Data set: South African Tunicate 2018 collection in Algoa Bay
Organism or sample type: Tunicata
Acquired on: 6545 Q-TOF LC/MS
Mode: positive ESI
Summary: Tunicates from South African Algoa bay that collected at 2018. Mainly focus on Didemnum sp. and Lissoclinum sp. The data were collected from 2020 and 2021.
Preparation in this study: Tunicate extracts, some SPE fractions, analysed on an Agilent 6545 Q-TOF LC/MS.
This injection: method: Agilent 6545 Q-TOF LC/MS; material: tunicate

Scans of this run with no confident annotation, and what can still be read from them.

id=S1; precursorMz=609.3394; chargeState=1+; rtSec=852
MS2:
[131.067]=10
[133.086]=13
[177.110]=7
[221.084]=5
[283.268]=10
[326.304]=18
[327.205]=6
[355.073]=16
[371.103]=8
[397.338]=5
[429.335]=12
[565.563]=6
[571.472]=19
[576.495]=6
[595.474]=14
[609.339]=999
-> Ion formula probably C34H50NaO8+. A better scan would help confirm this.

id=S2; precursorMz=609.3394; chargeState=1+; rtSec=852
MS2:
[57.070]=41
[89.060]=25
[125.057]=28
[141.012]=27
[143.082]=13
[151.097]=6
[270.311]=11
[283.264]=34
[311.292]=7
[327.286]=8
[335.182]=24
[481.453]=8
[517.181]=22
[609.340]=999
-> Ion formula probably C34H50NaO8+. A better scan would help confirm this. Estimated probability 0.66.
Peaks: 57.070: C4H9+ | 125.057: C5H10NaO2+ | 151.097: C6H15O4+ | 283.264: C18H35O2+ | 335.182: C17H28NaO5+ | 609.340: C34H50NaO8+ (precursor)

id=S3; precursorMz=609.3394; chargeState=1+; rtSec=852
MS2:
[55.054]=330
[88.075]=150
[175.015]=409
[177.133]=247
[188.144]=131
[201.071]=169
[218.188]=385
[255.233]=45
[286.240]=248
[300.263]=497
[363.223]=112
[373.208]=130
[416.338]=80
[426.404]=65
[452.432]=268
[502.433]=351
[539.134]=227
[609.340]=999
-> Ion formula probably C34H50NaO8+. A better scan would help confirm this.

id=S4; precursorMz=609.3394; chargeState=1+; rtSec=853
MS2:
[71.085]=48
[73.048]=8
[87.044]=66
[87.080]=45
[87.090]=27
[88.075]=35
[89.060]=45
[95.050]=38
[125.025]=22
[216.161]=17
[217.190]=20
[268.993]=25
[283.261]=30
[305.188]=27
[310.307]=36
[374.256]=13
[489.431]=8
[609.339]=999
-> Ion formula probably C34H50NaO8+. A better scan would help confirm this. Estimated probability 0.68.
Peaks: 71.085: C5H11+ | 87.044: C4H7O2+ | 87.080: C5H11O+ | 95.050: C6H7O+ | 374.256: C25H35NaO+• | 609.339: C34H50NaO8+ (precursor)

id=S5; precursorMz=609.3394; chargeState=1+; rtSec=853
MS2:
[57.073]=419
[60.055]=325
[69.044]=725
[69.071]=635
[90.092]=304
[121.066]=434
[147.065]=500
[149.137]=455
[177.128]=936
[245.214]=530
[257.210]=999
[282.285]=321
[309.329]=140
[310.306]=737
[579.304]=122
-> Ion formula probably C34H50NaO8+. A better scan would help confirm this. Some main peaks are unassigned, so the spectrum may be mixed.

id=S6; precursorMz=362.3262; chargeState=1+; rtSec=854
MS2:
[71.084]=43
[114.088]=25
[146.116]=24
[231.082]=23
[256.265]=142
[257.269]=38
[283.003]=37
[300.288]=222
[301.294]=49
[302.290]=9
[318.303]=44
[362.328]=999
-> The ion is C20H44NO4+. A better scan would help confirm this.

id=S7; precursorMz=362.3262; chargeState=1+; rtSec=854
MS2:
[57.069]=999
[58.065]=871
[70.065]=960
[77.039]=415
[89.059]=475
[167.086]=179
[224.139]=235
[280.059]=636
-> Ion formula probably C20H44NO4+. Estimated probability 0.87.
Peaks: 57.069: C4H9+ | 58.065: C3H8N+ | 70.065: C4H8N+ | 77.039: C6H5+
Structure candidates, most likely first: CCCCCCCCCCCCN(CCOCCO)CCOCCO as [M+H]+ (8%) | 18-(2-hydroxyethoxy)octadecanoic acid, O=C(O)CCCCCCCCCCCCCCCCCOCCO as [M+NH4]+ (5%) | CCCCOCCOCCN(CCOCCCC)CCOCCCC as [M+H]+ (5%) | 2-(2-hydroxyethoxy)ethyl hexadecanoate, CCCCCCCCCCCCCCCC(=O)OCCOCCO as [M+NH4]+ (4%) | 10,20-Dihydroxyeicosanoic acid, O=C(O)CCCCCCCCC(O)CCCCCCCCCCO as [M+NH4]+ (4%) | other (74%)

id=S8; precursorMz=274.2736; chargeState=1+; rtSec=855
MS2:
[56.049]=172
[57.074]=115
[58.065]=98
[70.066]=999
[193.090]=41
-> Ion C16H36NO2+, likely [M+H]+ of C16H35NO2; structure open. Likely class: Fatty Acyls. Estimated probability 0.73.
Peaks: 56.049: C3H6N+ | 58.065: C3H8N+ | 70.066: C4H8N+
Structure candidates, most likely first: Lauryldiethanolamine, CCCCCCCCCCCCN(CCO)CCO as [M+H]+ (26%) | Ethyl myristate, CCCCCCCCCCCCCC(=O)OCC as [M+NH4]+ (22%) | Butyl laurate, CCCCCCCCCCCC(=O)OCCCC as [M+NH4]+ (5%) | Octyl octanoate, CCCCCCCCOC(=O)CCCCCCC as [M+NH4]+ (4%) | other (43%)

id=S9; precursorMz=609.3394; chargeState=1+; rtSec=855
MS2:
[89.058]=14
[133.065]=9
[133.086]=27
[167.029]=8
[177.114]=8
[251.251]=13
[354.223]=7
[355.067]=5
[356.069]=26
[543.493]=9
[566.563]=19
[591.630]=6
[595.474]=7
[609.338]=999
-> Ion formula probably C34H50NaO8+. A better scan would help confirm this.

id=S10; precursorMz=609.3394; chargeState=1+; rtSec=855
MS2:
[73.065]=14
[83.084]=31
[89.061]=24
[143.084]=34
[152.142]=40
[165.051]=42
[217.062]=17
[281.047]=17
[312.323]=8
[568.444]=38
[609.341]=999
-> Ion formula probably C34H50NaO8+. A better scan would help confirm this.

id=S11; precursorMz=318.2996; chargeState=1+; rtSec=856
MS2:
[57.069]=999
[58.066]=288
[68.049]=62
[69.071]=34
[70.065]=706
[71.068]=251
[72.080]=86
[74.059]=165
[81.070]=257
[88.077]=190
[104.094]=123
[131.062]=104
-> Ion formula probably C18H40NO3+. Estimated probability 0.81.
Peaks: 57.069: C4H9+ | 81.070: C6H9+

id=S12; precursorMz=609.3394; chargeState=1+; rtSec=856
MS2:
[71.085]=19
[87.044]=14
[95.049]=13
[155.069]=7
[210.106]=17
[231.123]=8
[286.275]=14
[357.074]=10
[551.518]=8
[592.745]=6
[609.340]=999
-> Ion formula probably C34H50NaO8+. A better scan would help confirm this.

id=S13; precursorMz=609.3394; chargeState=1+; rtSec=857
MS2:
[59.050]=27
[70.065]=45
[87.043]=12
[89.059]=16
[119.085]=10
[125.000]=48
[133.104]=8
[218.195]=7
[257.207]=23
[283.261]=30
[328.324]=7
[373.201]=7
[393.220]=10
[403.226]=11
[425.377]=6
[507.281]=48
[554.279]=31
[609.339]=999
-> Low-mass fragments fit 119.085 C9H11+, 89.059 C4H9O2+, 70.065 C4H8N+, 59.050 C3H7O+. Often a marker: 89.059 (polyethylene glycol unit), 70.065 (proline immonium); isomers are possible. No confident formula. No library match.

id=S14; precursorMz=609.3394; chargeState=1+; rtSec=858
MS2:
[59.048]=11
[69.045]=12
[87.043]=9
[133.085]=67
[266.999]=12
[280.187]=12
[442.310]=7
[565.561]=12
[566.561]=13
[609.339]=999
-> Ion formula probably C34H50NaO8+. A better scan would help confirm this. Estimated probability 0.73.
Peaks: 59.048: C3H7O+ | 87.043: C4H7O2+ | 442.310: C28H42O4+• | 609.339: C34H50NaO8+ (precursor)

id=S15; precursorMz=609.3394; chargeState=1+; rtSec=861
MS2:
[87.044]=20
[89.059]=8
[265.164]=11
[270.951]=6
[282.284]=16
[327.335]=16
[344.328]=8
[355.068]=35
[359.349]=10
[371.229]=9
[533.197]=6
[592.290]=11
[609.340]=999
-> Ion formula probably C34H50NaO8+. A better scan would help confirm this.

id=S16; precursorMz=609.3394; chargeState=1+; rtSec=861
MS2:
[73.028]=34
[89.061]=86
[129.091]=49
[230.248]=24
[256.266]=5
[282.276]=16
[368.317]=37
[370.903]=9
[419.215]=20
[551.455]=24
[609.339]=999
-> Ion formula probably C34H50NaO8+. A better scan would help confirm this. Estimated probability 0.73.
Peaks: 73.028: C3H5O2+ | 129.091: C7H13O2+ | 609.339: C34H50NaO8+ (precursor)

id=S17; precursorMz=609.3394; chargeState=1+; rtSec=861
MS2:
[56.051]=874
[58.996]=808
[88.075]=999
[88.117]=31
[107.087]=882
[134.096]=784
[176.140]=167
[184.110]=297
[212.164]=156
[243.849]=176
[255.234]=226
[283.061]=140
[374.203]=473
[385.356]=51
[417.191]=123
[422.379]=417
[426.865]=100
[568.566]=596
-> Ion formula probably C34H50NaO8+. A better scan would help confirm this. Some main peaks are unassigned, so the spectrum may be mixed.

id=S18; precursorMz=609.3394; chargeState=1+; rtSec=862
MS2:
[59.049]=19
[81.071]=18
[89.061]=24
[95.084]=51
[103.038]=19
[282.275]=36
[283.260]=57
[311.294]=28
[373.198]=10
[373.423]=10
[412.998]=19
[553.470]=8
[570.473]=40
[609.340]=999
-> Ion formula probably C34H50NaO8+. A better scan would help confirm this.

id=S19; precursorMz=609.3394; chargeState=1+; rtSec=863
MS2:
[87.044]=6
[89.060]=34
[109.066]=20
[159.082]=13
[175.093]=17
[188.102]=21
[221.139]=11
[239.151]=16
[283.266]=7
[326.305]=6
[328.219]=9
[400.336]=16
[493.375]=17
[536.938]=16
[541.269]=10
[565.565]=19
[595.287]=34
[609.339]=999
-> Ion formula probably C34H50NaO8+. A better scan would help confirm this.

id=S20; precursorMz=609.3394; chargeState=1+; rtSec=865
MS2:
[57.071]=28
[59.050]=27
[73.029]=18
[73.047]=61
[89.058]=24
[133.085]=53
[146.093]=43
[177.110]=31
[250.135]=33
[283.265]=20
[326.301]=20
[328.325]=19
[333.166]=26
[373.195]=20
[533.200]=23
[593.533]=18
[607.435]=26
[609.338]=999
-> Ion formula probably C34H50NaO8+. A better scan would help confirm this.

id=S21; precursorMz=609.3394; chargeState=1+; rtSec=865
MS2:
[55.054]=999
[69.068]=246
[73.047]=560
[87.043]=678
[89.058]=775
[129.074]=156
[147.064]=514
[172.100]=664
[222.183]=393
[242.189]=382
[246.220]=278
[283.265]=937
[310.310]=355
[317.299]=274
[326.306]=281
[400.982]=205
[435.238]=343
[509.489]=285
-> Ion formula probably C34H50NaO8+. A better scan would help confirm this.

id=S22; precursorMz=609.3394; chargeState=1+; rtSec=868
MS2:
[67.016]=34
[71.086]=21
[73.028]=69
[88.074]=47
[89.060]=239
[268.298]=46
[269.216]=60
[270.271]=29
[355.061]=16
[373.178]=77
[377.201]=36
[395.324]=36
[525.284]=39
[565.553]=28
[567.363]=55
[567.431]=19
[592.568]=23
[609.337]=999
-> Ion formula probably C34H50NaO8+. A better scan would help confirm this. Estimated probability 0.66.
Peaks: 67.016: C2H4NaO+ | 71.086: C5H11+ | 73.028: C3H5O2+ | 373.178: C23H26NaO3+ | 609.337: C34H50NaO8+ (precursor)

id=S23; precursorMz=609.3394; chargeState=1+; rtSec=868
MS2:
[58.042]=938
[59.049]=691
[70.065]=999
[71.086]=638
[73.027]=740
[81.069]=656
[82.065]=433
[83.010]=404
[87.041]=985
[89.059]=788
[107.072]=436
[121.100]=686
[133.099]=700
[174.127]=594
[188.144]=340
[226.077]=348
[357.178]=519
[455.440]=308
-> Low-mass fragments fit 174.127 C12H16N+, 89.059 C4H9O2+, 82.065 C5H8N+, 81.069 C6H9+, 71.086 C5H11+, 70.065 C4H8N+, 59.049 C3H7O+. Often a marker: 89.059 (polyethylene glycol unit), 70.065 (proline immonium); isomers are possible. No confident formula. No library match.

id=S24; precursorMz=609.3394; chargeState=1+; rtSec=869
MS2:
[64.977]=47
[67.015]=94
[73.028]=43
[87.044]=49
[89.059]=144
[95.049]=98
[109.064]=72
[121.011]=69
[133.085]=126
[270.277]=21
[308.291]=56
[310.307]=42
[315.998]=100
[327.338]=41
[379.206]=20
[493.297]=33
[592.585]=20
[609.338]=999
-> Ion formula probably C34H50NaO8+. A better scan would help confirm this.

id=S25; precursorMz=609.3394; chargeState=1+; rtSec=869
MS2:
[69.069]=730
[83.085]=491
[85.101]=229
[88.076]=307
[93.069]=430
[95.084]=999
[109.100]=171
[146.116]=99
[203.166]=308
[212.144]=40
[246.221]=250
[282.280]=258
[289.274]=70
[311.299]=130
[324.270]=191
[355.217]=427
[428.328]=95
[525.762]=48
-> Ion formula probably C34H50NaO8+. A better scan would help confirm this.
